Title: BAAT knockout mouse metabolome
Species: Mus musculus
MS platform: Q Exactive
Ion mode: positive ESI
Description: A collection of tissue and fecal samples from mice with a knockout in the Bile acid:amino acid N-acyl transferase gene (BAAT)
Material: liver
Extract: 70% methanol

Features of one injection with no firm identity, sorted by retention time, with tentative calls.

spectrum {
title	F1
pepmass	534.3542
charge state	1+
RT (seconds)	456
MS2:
60.0809 5 [C3H10N+]
67.0543 4 [C5H7+]
72.0808 12 [C4H10N+]
86.0964 16 [C5H12N+]
100.1120 100 [C6H14N+]
104.1069 33 [C5H14NO+]
118.1225 5 [C6H16NO+]
124.9997 7 [C2H6O4P+]
184.0733 21 [C5H15NO4P+]
198.0889 10 [C6H17NO4P+]
337.2734 8 [C21H37O3+]
516.3439 5 [C27H51NO6P+ loss of H2O]
534.3571 17 [C27H53NO7P+ (precursor)]
}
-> Likely formula C27H52NO7P ([M+H]+, ion C27H53NO7P+). Likely class: Glycerophospholipids.
Ranked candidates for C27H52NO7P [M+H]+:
  CCCCCC=CCC=CCCCCCCCC(=O)OCC(O)COP(=O)([O-])OCCC[N+](C)(C)C (in silico) 0.13
  not listed 0.87

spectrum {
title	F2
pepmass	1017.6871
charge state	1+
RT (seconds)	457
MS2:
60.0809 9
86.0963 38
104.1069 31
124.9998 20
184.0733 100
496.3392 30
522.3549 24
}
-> Fragments with one fitting formula: 104.1069 C5H14NO+, 86.0963 C5H12N+, 60.0809 C3H10N+.

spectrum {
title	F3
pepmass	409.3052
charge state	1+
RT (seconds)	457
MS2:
67.0543 12 [C5H7+]
81.0698 12 [C6H9+]
83.0603 23 [C4H7N2+]
84.0443 74 [C4H6NO+]
95.0854 8 [C7H11+]
101.0709 10 [C4H9N2O+]
102.0550 5 [C4H8NO2+]
129.0658 39 [C5H9N2O2+]
130.0499 100 [C5H8NO3+]
147.0764 33 [C5H11N2O3+]
263.2368 8 [C18H31O+]
}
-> A weak lead: FA 18:2 amide of glutamine, C23H40N2O4, [M+H]+.
